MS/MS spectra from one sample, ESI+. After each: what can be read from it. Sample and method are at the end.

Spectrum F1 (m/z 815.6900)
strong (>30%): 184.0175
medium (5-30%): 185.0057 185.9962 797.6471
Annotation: Ion formula probably C47H94N2O6P+. The selected precursor is its M+2 isotope peak. Retention time: 23.1 min.

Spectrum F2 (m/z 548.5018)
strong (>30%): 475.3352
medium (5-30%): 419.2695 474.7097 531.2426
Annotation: Ion formula C35H66NO3+; adduct and structure open. This scan alone may not settle the call. Much of the strong signal is not assigned to this ion. Retention time: 23.2 min.

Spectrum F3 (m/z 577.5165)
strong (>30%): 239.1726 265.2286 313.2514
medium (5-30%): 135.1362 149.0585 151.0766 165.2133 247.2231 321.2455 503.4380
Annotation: Ion formula C37H69O4+; adduct and structure open. This scan alone may not settle the call. Retention time: 23.2 min.

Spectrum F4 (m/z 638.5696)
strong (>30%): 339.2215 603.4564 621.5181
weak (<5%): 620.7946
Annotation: Ion formula probably C39H76NO5+. This scan alone may not settle the call. Much of the strong signal is not assigned to this ion. Retention time: 23.3 min.

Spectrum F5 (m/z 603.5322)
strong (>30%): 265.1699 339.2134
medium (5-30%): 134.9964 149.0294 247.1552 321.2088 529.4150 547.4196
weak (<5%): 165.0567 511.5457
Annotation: Ion formula C39H71O4+; adduct and structure open. This scan alone may not settle the call. Much of the strong signal is not assigned to this ion. Retention time: 23.3 min.

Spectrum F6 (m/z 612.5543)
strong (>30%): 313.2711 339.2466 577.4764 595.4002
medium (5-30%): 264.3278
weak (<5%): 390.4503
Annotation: Ion formula probably C37H74NO5+. Much of the strong signal is not assigned to this ion. Retention time: 23.3 min.

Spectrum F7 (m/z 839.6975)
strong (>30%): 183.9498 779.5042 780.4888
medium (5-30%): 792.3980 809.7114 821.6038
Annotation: Ion formula probably C49H96N2O6P+. This scan alone may not settle the call. Much of the strong signal is not assigned to this ion. Retention time: 23.4 min.

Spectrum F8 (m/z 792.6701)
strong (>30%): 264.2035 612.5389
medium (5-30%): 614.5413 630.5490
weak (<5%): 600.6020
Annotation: Ion formula C48H90NO7+; adduct and structure open. This scan alone may not settle the call. Much of the strong signal is not assigned to this ion. Retention time: 23.4 min.

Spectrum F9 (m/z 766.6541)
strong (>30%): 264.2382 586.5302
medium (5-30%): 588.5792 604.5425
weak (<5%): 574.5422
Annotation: Likely the lipid HexCer 40:1;O2 (C46H89NO8, [M+H-H2O]+). This scan alone may not settle the call. Confidence 0.74. Retention time: 23.5 min.
Assigned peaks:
  m/z 574.5422 C34H72NO5+
  m/z 586.5302 C39H70O3+•
  m/z 604.5425 C39H72O4+•

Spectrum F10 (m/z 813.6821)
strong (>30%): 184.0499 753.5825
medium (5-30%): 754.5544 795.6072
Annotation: Likely the lipid SM 42:2;O2 (C47H93N2O6P, [M+H]+). This scan alone may not settle the call. Confidence 0.74. Retention time: 23.6 min.

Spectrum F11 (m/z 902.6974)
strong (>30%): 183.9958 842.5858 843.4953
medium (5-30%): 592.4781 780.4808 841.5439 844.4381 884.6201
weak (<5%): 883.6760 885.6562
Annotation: Ion formula probably C54H97NO7P+. This scan alone may not settle the call. Retention time: 23.6 min.

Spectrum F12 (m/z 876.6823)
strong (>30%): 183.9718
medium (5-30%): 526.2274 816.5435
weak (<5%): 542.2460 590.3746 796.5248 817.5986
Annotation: Ion formula probably C52H95NO7P+. This scan alone may not settle the call. Much of the strong signal is not assigned to this ion. Retention time: 23.7 min.

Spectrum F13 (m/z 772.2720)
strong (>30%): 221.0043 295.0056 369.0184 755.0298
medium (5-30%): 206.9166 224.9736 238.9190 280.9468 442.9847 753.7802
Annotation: Likely siloxane background ion. This scan alone may not settle the call. Confidence 0.93. Retention time: 23.8 min.

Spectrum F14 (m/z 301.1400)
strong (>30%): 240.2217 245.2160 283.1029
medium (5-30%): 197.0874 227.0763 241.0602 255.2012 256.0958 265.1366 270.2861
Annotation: Ion formula C16H22NaO4+; adduct and structure open. Another ion of the same compound would help confirm this. Retention time: 23.8 min.

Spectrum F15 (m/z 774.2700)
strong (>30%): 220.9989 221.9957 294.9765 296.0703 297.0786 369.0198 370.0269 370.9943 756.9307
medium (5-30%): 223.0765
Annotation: Likely siloxane background ion. This scan alone may not settle the call. Confidence 0.93. Retention time: 23.9 min.

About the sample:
Species: Homo sapiens
Mass spectrometer: LTQ Velos ETD
Study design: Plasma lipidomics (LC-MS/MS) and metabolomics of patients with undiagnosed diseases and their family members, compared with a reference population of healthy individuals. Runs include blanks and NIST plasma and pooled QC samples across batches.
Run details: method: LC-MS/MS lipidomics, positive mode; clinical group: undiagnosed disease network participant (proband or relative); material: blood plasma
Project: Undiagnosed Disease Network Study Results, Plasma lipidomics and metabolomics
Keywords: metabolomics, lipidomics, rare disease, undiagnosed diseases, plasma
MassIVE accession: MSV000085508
